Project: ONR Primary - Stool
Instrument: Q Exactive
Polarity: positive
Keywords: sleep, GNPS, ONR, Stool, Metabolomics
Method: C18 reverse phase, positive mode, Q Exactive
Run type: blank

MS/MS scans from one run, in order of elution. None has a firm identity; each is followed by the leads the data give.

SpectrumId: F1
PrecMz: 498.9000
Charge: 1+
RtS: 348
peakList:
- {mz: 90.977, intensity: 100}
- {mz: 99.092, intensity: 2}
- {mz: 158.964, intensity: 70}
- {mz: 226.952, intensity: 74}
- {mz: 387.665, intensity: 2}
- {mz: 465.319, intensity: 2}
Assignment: Likely salt cluster ion: C7H3O10F6Na6+.

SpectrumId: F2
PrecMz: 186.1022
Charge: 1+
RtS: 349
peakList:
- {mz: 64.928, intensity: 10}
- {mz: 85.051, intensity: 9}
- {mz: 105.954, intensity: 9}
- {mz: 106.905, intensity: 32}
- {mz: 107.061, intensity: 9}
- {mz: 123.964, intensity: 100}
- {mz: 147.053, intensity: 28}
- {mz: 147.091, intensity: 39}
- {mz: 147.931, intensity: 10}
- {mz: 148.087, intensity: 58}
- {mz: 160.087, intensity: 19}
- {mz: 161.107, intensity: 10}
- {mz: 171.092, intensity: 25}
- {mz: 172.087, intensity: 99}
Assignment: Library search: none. No formula scored well.

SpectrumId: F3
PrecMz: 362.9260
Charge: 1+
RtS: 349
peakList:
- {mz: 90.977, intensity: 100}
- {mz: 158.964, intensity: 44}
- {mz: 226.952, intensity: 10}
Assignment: Likely salt cluster ion: C5H5O10Na6+.

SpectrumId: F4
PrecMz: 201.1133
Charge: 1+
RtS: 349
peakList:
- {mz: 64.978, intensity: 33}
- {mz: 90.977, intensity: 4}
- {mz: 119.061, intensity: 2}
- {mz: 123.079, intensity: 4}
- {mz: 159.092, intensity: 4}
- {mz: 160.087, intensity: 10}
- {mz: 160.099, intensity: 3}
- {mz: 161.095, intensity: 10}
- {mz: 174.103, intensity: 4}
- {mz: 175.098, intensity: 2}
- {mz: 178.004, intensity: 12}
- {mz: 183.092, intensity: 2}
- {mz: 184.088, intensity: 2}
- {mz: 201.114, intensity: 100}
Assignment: Tentative composition C11H13N4+. A better scan would help confirm this.

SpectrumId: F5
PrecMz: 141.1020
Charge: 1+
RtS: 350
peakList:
- {mz: 58.066, intensity: 13, assignment: "C3H8N+ (C4H5NO lost)"}
- {mz: 59.061, intensity: 28, assignment: "C2H7N2+ (C5H6O lost)"}
- {mz: 60.045, intensity: 8, assignment: "C2H6NO+ (C5H7N lost)"}
- {mz: 72.937, intensity: 8}
- {mz: 74.097, intensity: 24, assignment: "C4H12N+ (C3HNO lost)"}
- {mz: 82.065, intensity: 15, assignment: "C5H8N+ (C2H5NO lost)"}
- {mz: 83.049, intensity: 18, assignment: "C5H7O+ (C2H6N2 lost)"}
- {mz: 98.071, intensity: 14}
- {mz: 99.092, intensity: 73, assignment: "C5H11N2+ (C2H2O lost)"}
- {mz: 100.076, intensity: 14, assignment: "C5H10NO+ (C2H3N lost)"}
- {mz: 118.967, intensity: 36}
- {mz: 122.071, intensity: 11}
- {mz: 123.092, intensity: 8, assignment: "C7H11N2+ (H2O lost)"}
- {mz: 141.102, intensity: 100, assignment: "C7H13N2O+ precursor"}
Assignment: Likely formula C7H12N2O ([M+H]+, ion C7H13N2O+).

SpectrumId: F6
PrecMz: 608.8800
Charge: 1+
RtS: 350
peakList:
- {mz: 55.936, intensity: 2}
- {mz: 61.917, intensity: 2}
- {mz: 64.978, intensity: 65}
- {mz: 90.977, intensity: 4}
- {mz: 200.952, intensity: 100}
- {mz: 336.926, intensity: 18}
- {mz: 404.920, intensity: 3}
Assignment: Likely inorganic or metal-containing ion.

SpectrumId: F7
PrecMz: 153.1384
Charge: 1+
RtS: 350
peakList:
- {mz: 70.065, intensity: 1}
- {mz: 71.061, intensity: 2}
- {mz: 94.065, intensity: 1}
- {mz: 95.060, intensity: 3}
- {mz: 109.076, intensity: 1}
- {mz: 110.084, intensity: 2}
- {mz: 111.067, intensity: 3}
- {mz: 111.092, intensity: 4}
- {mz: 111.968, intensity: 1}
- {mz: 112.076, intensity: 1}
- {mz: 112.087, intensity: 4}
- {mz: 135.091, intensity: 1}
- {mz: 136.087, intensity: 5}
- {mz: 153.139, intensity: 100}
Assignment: Tentative composition C9H17N2+.

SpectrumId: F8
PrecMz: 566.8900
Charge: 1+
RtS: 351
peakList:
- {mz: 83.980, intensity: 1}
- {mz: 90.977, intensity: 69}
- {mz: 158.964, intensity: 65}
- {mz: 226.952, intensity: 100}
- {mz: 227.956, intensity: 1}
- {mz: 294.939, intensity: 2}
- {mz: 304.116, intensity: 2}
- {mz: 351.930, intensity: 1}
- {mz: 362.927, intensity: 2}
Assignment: Likely inorganic or metal-containing ion.

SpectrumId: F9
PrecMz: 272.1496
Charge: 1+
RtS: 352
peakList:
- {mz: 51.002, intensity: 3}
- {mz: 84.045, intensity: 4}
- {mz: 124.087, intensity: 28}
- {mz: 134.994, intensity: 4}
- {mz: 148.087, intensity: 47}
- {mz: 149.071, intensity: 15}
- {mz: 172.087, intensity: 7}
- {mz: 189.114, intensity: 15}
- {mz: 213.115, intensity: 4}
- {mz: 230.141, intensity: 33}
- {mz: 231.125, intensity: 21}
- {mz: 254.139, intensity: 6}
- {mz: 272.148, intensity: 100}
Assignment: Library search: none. No formula scored well. Mass differences fit H2O to 254.139.

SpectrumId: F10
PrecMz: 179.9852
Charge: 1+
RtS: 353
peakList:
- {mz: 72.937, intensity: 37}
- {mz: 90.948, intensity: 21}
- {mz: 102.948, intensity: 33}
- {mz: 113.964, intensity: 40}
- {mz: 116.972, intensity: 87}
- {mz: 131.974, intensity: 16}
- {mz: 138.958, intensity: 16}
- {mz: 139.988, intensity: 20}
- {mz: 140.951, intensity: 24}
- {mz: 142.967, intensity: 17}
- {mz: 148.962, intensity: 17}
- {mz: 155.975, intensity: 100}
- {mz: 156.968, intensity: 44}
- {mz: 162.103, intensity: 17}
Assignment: Likely inorganic or metal-containing ion.

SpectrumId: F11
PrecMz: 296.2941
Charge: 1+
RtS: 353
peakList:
- {mz: 57.070, intensity: 20, assignment: "C4H9+"}
- {mz: 60.045, intensity: 24, assignment: "C2H6NO+"}
- {mz: 69.070, intensity: 31, assignment: "C5H9+"}
- {mz: 71.086, intensity: 14, assignment: "C5H11+"}
- {mz: 83.086, intensity: 25, assignment: "C6H11+"}
- {mz: 97.101, intensity: 24, assignment: "C7H13+"}
- {mz: 111.117, intensity: 20, assignment: "C8H15+"}
- {mz: 113.964, intensity: 12}
- {mz: 208.884, intensity: 24}
- {mz: 213.888, intensity: 14}
- {mz: 218.868, intensity: 13}
- {mz: 231.900, intensity: 54}
- {mz: 254.284, intensity: 38, assignment: "C17H36N+ (C2H2O lost)"}
- {mz: 296.294, intensity: 100, assignment: "C19H38NO+ precursor"}
Assignment: The ion is C19H38NO+. A better scan would help confirm this.

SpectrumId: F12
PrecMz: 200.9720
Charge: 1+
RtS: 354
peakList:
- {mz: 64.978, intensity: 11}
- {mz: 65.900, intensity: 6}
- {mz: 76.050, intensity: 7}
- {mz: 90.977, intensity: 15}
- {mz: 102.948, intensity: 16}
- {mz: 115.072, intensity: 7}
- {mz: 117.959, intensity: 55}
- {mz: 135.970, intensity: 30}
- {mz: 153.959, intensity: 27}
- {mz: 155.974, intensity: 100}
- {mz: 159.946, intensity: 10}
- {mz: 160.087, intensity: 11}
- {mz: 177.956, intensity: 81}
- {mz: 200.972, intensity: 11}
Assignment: Likely inorganic or metal-containing ion.

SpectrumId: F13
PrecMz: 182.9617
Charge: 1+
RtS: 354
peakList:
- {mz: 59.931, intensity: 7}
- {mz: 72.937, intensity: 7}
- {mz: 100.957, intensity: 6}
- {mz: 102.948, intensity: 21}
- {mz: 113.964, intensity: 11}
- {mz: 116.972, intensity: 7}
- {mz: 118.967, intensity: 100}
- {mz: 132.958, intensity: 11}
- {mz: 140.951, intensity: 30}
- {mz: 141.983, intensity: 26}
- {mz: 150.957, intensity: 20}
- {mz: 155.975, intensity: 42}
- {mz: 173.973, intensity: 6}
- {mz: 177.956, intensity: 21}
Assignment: Likely inorganic or metal-containing ion.

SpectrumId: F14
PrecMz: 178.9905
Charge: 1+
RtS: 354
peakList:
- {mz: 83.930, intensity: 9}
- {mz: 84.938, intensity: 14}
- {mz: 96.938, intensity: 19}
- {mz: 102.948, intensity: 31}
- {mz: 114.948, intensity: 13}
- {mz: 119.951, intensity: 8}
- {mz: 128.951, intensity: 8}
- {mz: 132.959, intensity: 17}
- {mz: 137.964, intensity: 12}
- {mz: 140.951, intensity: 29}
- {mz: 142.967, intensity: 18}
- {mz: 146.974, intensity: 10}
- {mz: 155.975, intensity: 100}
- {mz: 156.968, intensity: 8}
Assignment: Likely inorganic or metal-containing ion.

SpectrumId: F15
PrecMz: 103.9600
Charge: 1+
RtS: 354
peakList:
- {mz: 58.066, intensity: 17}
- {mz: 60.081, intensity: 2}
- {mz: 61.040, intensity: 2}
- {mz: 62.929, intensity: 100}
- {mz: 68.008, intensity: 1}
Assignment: Likely inorganic or metal-containing ion. A better scan would help confirm this.

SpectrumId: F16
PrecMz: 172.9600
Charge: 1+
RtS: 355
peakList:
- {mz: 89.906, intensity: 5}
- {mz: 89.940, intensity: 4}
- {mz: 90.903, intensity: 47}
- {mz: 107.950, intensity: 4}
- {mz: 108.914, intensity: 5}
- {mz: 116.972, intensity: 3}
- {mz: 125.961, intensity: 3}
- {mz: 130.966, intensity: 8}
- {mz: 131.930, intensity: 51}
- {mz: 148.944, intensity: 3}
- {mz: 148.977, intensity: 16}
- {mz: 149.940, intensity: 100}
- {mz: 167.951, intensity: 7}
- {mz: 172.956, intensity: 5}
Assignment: Likely inorganic or metal-containing ion.

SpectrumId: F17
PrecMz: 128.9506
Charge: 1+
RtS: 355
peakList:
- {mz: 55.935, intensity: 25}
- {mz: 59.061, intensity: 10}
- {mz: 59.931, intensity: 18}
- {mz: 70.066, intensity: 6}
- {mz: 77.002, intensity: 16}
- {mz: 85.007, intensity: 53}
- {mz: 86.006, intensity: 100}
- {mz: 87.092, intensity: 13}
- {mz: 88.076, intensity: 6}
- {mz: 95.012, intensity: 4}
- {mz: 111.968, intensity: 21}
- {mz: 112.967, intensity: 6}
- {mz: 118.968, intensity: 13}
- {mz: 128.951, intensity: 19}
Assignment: Likely inorganic or metal-containing ion. A better scan would help confirm this.

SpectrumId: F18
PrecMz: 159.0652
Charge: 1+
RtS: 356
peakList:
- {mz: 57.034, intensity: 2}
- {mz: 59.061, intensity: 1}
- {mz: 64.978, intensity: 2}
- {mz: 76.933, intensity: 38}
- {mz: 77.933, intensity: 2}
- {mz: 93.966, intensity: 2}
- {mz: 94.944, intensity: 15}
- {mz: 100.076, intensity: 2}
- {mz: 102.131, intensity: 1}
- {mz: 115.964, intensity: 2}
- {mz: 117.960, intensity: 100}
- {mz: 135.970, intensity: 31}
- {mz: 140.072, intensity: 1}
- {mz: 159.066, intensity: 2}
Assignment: Likely inorganic or metal-containing ion.

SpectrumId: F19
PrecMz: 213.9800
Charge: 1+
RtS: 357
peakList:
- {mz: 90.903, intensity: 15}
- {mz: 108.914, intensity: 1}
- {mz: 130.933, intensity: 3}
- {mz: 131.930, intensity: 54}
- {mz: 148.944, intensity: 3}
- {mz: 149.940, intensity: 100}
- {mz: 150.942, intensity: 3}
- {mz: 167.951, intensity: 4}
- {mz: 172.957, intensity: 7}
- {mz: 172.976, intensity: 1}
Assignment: Likely inorganic or metal-containing ion.

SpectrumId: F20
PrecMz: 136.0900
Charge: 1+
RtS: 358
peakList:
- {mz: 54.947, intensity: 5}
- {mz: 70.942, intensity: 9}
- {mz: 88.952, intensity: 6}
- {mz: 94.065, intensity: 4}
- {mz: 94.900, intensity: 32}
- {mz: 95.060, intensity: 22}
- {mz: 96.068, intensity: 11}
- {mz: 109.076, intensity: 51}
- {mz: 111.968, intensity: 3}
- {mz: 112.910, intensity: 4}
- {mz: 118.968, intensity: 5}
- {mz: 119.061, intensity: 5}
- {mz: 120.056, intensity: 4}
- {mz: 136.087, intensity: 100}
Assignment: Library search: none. No formula scored well.

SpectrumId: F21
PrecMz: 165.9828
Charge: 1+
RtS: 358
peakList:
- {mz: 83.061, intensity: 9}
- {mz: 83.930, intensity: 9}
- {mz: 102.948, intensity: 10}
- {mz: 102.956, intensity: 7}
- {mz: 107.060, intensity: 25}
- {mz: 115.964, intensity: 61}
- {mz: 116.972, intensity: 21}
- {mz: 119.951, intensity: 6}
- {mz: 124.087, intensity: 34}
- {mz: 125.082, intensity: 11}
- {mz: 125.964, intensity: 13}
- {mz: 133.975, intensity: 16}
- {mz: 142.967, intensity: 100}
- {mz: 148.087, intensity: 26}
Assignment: Likely inorganic or metal-containing ion.

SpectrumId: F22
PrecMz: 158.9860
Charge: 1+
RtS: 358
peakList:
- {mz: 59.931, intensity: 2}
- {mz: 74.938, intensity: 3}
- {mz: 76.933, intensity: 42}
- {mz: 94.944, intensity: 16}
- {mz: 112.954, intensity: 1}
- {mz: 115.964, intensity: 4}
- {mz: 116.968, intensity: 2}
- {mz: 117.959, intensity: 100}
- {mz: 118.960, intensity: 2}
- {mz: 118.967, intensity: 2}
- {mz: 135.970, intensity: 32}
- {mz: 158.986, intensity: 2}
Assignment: Likely inorganic or metal-containing ion.

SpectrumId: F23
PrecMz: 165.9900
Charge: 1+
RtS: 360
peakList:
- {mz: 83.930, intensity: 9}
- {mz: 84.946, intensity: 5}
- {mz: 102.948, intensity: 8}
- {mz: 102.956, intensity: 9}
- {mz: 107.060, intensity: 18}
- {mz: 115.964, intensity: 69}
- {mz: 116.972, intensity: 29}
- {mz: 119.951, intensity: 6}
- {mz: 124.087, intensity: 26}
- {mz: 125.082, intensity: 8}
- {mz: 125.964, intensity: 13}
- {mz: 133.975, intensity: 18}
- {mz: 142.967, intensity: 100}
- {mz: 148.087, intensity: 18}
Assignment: Likely inorganic or metal-containing ion.

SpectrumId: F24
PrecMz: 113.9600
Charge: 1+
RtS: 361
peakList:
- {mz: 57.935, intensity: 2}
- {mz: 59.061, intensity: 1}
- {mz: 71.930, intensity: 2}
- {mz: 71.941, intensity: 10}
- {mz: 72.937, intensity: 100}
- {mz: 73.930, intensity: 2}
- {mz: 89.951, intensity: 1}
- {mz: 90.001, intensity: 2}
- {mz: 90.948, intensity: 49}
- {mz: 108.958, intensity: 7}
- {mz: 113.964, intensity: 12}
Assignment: Likely inorganic or metal-containing ion.

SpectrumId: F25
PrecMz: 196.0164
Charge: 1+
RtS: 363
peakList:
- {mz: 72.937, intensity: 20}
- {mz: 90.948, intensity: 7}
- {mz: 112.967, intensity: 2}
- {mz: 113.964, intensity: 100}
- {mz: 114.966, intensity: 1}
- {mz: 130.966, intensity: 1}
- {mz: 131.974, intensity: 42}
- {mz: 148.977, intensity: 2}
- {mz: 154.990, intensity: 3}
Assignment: Likely inorganic or metal-containing ion.

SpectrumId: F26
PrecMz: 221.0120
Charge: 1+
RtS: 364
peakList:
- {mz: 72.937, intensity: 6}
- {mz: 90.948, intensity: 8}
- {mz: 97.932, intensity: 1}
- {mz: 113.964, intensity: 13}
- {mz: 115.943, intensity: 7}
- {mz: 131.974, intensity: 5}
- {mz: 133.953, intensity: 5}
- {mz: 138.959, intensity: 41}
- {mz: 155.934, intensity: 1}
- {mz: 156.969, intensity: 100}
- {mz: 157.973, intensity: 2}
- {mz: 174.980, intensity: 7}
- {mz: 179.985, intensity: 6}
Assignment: Likely inorganic or metal-containing ion.

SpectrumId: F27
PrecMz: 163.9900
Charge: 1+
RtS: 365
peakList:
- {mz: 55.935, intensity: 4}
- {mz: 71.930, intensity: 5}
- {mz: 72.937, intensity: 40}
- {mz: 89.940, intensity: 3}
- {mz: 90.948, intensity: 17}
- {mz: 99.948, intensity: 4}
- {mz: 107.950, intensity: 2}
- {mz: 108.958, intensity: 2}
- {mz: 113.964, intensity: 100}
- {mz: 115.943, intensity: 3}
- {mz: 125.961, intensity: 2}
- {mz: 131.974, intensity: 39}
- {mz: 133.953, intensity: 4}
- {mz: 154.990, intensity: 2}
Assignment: Likely inorganic or metal-containing ion.

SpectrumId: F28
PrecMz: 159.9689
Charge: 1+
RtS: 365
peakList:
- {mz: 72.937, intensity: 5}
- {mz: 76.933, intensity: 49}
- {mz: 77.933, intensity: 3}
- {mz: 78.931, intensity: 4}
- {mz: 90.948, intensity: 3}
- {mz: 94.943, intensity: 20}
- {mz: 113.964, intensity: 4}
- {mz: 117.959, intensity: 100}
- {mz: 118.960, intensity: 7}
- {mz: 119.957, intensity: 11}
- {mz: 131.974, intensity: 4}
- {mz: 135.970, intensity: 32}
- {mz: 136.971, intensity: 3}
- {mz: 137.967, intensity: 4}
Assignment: Likely inorganic or metal-containing ion.

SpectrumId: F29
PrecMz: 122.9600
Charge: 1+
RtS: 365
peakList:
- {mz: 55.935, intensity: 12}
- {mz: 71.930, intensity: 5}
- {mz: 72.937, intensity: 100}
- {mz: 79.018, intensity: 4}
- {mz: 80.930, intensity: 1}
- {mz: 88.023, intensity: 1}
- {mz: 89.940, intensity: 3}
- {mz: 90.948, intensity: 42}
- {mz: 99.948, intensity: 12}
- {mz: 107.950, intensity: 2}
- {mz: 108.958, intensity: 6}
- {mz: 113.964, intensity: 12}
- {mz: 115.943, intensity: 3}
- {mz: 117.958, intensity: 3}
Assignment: Likely inorganic or metal-containing ion.
